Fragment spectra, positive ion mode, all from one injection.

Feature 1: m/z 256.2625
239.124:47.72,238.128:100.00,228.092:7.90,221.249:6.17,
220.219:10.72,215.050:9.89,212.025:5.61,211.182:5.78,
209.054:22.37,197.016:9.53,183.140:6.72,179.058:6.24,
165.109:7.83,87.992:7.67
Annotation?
Best ion formula, uncertain: C16H34NO+. A better scan would help confirm this. Much of the strong signal is not assigned to this ion. RT 7.2 min.

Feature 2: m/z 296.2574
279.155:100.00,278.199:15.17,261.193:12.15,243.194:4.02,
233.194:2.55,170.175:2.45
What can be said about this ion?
Best ion formula, uncertain: C18H34NO2+. This ion alone may not settle the call. Much of the strong signal is not assigned to this ion. RT 8.3 min.

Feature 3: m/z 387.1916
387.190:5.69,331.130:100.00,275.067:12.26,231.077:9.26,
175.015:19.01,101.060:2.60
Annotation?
Losses from the precursor: C4H8 to 331.130. Formula candidates: C19H32O6P+, score 0.48. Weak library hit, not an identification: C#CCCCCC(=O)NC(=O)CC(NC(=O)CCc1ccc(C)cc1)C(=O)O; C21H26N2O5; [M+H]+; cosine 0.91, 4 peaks. RT 8.7 min.

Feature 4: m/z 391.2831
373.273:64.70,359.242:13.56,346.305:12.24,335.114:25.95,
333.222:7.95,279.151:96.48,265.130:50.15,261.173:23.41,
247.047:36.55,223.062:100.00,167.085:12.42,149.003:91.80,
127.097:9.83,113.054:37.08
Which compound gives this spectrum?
Best ion formula, uncertain: C24H39O4+. Much of the strong signal is not assigned to this ion. RT 9.1 min.

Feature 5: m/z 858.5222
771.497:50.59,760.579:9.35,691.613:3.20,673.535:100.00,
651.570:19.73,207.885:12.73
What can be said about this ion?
Likely formula C46H78NO10P ([M+Na]+, ion C46H78NNaO10P+). A better scan would help confirm this. Confidence 0.91. RT 9.3 min.

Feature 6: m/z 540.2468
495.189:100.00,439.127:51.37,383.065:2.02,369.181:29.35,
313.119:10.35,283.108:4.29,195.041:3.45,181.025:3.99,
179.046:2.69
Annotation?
Losses from the precursor: C2H7N to 495.189. Formula candidates: C23H44NO9P2+, score 0.26. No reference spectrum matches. RT 9.6 min.

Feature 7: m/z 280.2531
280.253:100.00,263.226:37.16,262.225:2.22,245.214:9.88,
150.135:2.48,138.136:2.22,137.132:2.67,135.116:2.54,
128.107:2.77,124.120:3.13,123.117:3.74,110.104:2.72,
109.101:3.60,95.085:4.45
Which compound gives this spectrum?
No confident formula. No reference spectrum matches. RT 10.6 min.

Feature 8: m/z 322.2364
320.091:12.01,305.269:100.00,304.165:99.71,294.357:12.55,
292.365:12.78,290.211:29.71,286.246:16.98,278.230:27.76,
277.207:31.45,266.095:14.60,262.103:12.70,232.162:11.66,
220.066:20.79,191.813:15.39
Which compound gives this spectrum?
Best ion formula, uncertain: C19H32NO3+. Much of the strong signal is not assigned to this ion. RT 11.1 min.

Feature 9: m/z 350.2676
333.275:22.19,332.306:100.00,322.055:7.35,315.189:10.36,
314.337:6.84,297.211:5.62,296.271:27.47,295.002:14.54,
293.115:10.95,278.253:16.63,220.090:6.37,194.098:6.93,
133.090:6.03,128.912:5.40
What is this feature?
Best ion formula, uncertain: C21H36NO3+. Much of the strong signal is not assigned to this ion. RT 11.3 min.

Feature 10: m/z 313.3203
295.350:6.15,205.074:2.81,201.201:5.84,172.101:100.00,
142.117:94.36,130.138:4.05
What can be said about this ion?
The ion is C19H41N2O+. A better scan would help confirm this. RT 11.4 min.

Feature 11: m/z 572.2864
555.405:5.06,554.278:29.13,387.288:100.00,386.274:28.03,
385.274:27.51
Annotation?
Best ion formula, uncertain: C28H45NO9P+. The selected precursor is its M+2 isotope peak. Confidence 0.51. RT 11.8 min.

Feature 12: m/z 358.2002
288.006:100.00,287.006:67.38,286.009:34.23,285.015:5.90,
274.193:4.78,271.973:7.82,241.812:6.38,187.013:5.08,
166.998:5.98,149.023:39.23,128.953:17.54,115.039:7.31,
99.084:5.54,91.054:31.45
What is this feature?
Best ion formula, uncertain: C21H28NO4+. A better scan would help confirm this. Much of the strong signal is not assigned to this ion. RT 12.3 min.

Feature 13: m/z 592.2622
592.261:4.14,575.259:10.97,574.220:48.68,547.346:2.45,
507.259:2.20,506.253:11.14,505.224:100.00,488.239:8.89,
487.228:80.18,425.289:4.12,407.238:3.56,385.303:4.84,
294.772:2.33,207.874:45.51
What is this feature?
The ion is C28H44NNaO9P+. A better scan would help confirm this. RT 12.6 min.

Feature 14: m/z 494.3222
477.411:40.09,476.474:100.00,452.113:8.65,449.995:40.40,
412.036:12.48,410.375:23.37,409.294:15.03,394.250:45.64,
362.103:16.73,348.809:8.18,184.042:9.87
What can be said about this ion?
Best ion formula, uncertain: C24H49NO7P+. A better scan would help confirm this. Much of the strong signal is not assigned to this ion. RT 13.3 min.

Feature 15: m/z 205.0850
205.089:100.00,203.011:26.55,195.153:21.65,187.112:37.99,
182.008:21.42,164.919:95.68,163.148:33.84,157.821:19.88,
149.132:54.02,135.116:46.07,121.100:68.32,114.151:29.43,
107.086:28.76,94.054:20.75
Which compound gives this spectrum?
The ion is C12H13O3+. A better scan would help confirm this. RT 13.5 min.

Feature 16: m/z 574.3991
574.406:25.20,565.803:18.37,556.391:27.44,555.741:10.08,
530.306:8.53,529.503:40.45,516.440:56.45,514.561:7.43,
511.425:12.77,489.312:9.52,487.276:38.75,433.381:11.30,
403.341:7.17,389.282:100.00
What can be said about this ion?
Losses from the precursor: H2O to 556.391, C2H8NO4P to 433.381. No confident formula. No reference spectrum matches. RT 13.5 min.

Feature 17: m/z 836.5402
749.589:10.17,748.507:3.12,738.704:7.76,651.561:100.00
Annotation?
The ion is C46H79NO10P+. A better scan would help confirm this. Confidence 0.98. RT 14.0 min.

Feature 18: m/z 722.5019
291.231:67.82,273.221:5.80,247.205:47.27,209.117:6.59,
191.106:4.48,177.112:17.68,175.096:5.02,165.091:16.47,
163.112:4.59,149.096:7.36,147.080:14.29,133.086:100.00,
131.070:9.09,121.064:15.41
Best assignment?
[M+NH4]+ of C37H68O12; a weak lead is CCCCCCCCCc1ccc(OCCOCCOCCOCCOCCOCCOCCOCCOCCOCCOCCO)cc1 or something close to it. Confidence 0.53. RT 14.9 min.
Fragment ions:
- 121.064 C8H9O+
- 131.070 C6H11O3+
- 133.086 C6H13O3+
- 147.080 C10H11O+
- 149.096 C10H13O+
- 163.112 C11H15O+
- 165.091 C10H13O2+
- 175.096 C8H15O4+
- 177.112 C8H17O4+
- 191.106 C12H15O2+
- 209.117 C12H17O3+
- 247.205 C17H27O+
- 273.221 C19H29O+
- 291.231 C19H31O2+
Possible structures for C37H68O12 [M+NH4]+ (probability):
- 39% CCCCCCCCCc1ccc(OCCOCCOCCOCCOCCOCCOCCOCCOCCOCCOCCO)cc1
- 5% CCCCCCC(C)(C)c1ccc(OCCOCCOCCOCCOCCOCCOCCOCCOCCOCCOCCO)cc1
- 5% CCC(C)CCC(CC)c1ccc(OCCOCCOCCOCCOCCOCCOCCOCCOCCOCCOCCO)cc1
- 4% CCCCCC(C)(CC)c1ccc(OCCOCCOCCOCCOCCOCCOCCOCCOCCOCCOCCO)cc1
- 47% not listed

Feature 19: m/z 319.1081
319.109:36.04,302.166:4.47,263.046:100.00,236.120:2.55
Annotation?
Losses from the precursor: C4H8 to 263.046. Formula candidates: C17H20O4P+, score 0.53; C18H20ClO3+, score 0.20. Top candidate: [M+H]+ of C17H19O4P. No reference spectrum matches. RT 14.9 min.

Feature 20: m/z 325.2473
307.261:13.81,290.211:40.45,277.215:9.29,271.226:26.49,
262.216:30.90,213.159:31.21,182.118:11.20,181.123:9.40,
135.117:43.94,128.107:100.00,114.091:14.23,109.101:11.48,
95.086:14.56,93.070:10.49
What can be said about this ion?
The ion is C18H33N2O3+. A better scan would help confirm this. Confidence 0.90. RT 15.0 min.
Fragment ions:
- 93.070 C7H9+
- 95.086 C7H11+
- 109.101 C8H13+
- 114.091 C6H12NO+
- 128.107 C7H14NO+
- 135.117 C10H15+
- 181.123 C11H17O2+
- 182.118 C10H16NO2+
- 213.159 C11H21N2O2+
- 262.216 C17H28NO+
- 271.226 C16H31O3+
- 290.211 C18H28NO2+

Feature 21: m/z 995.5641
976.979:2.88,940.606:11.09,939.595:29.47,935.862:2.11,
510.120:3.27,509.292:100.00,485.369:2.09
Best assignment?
Best ion formula, uncertain: C58H86NaO8P2+. This ion alone may not settle the call. Confidence 0.82. RT 15.5 min.

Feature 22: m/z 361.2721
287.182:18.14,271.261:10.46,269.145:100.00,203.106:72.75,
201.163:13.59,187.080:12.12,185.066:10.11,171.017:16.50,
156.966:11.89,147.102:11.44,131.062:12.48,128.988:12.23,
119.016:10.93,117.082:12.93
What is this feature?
Best ion formula, uncertain: C23H37O3+. Much of the strong signal is not assigned to this ion. RT 15.7 min.

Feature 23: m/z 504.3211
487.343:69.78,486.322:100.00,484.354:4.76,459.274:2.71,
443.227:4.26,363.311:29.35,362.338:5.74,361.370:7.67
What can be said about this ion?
Best ion formula, uncertain: C29H47NO4P+. A better scan would help confirm this. Much of the strong signal is not assigned to this ion. RT 16.4 min.

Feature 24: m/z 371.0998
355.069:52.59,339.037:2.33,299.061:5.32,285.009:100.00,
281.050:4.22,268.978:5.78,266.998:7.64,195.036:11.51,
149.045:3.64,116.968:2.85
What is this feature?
Likely siloxane background ion. A better scan would help confirm this. Confidence 0.93. RT 16.6 min.

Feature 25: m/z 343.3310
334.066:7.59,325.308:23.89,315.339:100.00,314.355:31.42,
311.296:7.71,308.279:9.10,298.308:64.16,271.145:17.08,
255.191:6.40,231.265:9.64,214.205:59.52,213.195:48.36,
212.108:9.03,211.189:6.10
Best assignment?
Best ion formula, uncertain: C20H43N2O2+. A better scan would help confirm this. RT 16.8 min.

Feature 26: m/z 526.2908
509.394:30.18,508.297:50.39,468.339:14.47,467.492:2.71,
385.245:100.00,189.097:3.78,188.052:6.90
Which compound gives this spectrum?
The ion is C27H45NO7P+. A better scan would help confirm this. RT 16.8 min.

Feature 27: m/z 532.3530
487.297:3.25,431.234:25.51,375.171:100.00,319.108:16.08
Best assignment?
Formula candidates: C31H51NO4P+, score 0.36. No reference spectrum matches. RT 16.9 min.

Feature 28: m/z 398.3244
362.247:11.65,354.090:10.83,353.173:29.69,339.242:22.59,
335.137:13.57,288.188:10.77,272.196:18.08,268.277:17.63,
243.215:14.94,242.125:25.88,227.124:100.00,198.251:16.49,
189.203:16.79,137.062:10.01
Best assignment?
Best ion formula, uncertain: C23H44NO4+. A better scan would help confirm this. RT 17.3 min.

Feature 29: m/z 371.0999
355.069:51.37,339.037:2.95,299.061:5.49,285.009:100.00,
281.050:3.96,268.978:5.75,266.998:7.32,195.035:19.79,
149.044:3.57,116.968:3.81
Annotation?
Likely siloxane background ion. Confidence 0.95. RT 17.7 min.

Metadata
Sample origin: Mus musculus
Mass spectrometer: LTQ Orbitrap Velos
Strain: C57BL/6J
Method: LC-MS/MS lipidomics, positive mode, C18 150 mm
Extract: MPLEx chloroform/methanol, lipid phase
Material: brain cortex
Treatment: mock (PBS)
Time: 2 days
Data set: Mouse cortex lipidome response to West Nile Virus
Keywords: omics, lipidomics, WNV
Accession: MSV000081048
